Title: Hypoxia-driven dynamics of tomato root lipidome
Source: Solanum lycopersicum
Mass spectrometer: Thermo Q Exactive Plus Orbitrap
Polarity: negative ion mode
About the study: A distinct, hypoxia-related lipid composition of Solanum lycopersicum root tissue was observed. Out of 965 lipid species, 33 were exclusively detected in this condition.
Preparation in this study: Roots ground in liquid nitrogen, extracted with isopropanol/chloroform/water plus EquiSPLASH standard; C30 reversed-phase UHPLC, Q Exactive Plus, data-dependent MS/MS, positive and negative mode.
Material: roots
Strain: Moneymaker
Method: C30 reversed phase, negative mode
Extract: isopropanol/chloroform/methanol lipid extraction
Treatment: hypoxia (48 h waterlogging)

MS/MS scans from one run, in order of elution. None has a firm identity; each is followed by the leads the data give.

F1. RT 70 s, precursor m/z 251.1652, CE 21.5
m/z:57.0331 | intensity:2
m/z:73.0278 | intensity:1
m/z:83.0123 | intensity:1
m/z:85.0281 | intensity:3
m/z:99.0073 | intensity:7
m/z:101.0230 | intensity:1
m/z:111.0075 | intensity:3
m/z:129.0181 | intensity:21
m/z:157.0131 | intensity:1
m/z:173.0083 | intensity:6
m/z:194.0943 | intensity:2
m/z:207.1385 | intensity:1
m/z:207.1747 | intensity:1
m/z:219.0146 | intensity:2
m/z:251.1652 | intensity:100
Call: Best ion formula, uncertain: C15H23O3-. The spectrum may be mixed.

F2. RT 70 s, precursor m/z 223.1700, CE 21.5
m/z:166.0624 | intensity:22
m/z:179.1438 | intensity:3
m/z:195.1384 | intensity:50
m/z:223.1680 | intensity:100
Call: Best ion formula, uncertain: C14H23O2-. The spectrum may be mixed.
Fragment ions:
- 223.1680: C14H23O2- precursor
- 195.1384: C12H19O2- (C2H4 lost)
- 179.1438: C12H19O- (C2H4O lost)

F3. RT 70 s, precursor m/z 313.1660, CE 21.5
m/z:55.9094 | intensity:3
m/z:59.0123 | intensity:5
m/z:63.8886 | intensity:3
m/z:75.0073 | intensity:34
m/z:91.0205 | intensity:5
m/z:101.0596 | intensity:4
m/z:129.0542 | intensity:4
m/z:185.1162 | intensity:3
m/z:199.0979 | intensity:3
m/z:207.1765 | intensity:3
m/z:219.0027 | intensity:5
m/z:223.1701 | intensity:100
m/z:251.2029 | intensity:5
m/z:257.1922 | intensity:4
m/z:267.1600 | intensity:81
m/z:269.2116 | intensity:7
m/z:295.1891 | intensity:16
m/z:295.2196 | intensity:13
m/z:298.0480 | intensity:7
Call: Best ion formula, uncertain: C16H25O6-.
Fragment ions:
- 267.1600: C15H23O4- (CH2O2 lost)
- 223.1701: C14H23O2- (C2H2O4 lost)

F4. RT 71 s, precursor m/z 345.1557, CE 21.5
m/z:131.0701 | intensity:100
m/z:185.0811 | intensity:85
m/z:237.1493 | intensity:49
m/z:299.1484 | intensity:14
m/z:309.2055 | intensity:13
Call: Best ion formula, uncertain: C16H25O8-. The spectrum may be mixed.
Fragment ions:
- 237.1493: C14H21O3-
- 185.0811: C9H13O4-

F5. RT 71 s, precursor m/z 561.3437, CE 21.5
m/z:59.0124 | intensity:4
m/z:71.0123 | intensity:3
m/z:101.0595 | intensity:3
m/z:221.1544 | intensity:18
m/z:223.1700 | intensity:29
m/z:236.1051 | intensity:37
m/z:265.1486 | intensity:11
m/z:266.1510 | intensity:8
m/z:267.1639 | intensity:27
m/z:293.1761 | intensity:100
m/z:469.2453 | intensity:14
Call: Best ion formula, uncertain: C32H49O8-.
Fragment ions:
- 293.1761: C17H25O4-
- 236.1051: C13H16O4-•
- 223.1700: C14H23O2-
- 221.1544: C14H21O2-

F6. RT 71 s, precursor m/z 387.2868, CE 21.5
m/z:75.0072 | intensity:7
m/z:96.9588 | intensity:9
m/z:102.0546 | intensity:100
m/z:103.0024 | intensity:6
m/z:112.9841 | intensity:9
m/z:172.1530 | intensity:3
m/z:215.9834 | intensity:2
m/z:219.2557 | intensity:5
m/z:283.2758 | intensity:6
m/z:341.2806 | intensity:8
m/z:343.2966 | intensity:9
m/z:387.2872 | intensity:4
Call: Best ion formula, uncertain: C20H39N2O5-.

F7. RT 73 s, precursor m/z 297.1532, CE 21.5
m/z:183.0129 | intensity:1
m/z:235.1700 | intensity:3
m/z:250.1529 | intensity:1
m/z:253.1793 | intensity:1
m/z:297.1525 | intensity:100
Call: C16H25O3S-; most likely C16H26O3S as [M-H]-. No structure assigned. Class: Benzene and substituted derivatives.
Fragment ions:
- 297.1525: C16H25O3S- precursor
- 235.1700: C15H23O2- (CH2OS lost)
- 183.0129: C8H7O3S-

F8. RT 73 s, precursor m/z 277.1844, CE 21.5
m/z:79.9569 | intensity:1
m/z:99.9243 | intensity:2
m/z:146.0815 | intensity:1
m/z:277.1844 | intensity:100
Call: Best ion formula, uncertain: C14H29O3S-. A better scan would help confirm this.

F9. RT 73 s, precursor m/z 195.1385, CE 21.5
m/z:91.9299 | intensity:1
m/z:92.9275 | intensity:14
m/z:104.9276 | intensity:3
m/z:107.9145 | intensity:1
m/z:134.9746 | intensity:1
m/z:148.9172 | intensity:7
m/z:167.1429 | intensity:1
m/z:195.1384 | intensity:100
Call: Likely inorganic or metal-containing ion.

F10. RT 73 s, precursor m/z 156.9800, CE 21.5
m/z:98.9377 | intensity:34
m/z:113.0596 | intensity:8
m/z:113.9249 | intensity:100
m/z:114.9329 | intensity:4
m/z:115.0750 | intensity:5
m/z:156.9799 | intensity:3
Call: Likely inorganic or metal-containing ion.

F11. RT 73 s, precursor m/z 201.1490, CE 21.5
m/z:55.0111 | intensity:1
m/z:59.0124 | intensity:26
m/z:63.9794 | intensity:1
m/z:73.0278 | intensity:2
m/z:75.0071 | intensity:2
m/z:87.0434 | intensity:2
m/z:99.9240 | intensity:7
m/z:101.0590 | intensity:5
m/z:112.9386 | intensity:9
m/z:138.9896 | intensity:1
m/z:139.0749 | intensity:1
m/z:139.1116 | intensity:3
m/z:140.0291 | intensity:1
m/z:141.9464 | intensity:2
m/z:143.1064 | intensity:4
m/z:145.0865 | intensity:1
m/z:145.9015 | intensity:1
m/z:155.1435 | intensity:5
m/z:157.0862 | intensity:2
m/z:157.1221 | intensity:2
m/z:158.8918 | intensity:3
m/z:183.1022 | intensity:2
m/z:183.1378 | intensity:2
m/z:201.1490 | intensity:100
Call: Best ion formula, uncertain: C11H21O3-.

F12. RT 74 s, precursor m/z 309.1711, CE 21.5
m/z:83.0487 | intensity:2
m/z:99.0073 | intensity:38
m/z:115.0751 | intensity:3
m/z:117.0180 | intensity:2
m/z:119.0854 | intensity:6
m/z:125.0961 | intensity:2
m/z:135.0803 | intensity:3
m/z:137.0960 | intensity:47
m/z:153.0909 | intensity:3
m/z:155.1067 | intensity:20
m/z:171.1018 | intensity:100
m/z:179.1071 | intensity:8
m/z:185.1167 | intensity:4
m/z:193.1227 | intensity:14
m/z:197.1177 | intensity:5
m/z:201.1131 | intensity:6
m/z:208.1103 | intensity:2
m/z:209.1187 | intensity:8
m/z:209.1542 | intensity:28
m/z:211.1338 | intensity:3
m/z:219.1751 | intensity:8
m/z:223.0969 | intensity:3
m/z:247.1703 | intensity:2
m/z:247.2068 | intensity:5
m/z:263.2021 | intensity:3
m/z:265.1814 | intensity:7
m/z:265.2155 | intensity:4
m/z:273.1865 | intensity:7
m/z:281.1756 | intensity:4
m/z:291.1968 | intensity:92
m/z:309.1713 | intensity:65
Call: Ion formula C17H25O5-; adduct and structure open. A better scan would help confirm this. The spectrum may be mixed.

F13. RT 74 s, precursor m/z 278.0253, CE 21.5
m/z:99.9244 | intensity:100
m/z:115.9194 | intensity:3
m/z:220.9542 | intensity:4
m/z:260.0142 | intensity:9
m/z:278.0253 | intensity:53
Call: Likely inorganic or metal-containing ion.

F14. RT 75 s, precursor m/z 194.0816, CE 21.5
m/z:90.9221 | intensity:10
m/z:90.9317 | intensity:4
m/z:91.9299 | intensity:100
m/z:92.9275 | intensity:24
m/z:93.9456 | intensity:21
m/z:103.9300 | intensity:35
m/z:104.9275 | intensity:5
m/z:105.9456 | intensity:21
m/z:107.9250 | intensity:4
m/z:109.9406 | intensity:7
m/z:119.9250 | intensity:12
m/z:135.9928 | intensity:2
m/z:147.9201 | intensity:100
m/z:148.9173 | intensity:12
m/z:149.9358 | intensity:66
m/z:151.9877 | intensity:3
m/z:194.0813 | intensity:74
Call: Likely inorganic or metal-containing ion. The spectrum may be mixed.

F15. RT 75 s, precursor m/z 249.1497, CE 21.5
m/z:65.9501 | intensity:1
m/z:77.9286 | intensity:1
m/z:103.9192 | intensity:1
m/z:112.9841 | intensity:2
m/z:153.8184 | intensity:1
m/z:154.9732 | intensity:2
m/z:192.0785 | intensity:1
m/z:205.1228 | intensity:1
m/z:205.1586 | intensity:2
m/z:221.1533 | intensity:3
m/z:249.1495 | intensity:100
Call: Best ion formula, uncertain: C15H21O3-.

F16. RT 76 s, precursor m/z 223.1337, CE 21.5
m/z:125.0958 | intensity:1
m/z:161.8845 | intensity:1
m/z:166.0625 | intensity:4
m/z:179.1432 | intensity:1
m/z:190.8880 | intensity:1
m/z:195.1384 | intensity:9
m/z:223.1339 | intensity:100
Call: C13H19O3-; most likely C13H20O3 as [M-H]-. No structure assigned. A better scan would help confirm this.
Fragment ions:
- 223.1339: C13H19O3- precursor
- 195.1384: C12H19O2- (CO lost)
- 179.1432: C12H19O- (CO2 lost)
- 166.0625: C9H10O3-•
